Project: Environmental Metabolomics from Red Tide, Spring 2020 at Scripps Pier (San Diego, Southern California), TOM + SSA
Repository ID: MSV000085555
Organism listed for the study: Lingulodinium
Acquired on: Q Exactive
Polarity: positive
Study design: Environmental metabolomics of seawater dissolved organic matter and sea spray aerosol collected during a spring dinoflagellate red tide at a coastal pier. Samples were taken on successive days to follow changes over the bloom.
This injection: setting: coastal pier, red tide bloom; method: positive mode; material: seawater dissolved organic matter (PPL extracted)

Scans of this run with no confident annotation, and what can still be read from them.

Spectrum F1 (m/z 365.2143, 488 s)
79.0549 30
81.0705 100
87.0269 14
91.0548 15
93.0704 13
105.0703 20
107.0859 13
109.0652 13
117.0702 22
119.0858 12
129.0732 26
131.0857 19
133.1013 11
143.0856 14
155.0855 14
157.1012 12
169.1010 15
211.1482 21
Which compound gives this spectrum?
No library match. No formula scored well. By mass alone: 157.1012 C12H13+, 155.0855 C12H11+, 143.0856 C11H11+, 133.1013 C10H13+, 131.0857 C10H11+, 119.0858 C9H11+, 117.0702 C9H9+, 109.0652 C7H9O+, 107.0859 C8H11+, 105.0703 C8H9+, 93.0704 C7H9+, 91.0548 C7H7+.

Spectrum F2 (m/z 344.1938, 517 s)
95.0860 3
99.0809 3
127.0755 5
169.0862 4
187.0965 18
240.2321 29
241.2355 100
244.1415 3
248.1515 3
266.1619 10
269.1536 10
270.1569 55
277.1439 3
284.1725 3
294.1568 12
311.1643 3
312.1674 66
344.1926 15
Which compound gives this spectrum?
Ion formula probably C21H27O4+. The selected precursor is its M+1 isotope peak.

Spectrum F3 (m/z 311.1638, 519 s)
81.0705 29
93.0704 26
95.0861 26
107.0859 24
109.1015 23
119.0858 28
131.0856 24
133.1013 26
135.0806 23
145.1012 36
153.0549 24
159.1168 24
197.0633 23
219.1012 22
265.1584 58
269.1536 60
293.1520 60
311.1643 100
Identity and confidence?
Composition C20H23O3+; not identified further. Confidence 1.00.
Peak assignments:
- 81.0705: C6H9+
- 93.0704: C7H9+
- 95.0861: C7H11+
- 107.0859: C8H11+
- 109.1015: C8H13+
- 119.0858: C9H11+
- 131.0856: C10H11+
- 133.1013: C10H13+
- 135.0806: C9H11O+
- 145.1012: C11H13+
- 153.0549: C8H9O3+
- 159.1168: C12H15+
- 219.1012: C13H15O3+ (C7H8 lost)
- 265.1584: C19H21O+ (CH2O2 lost)
- 269.1536: C18H21O2+ (C2H2O lost)
- 311.1643: precursor
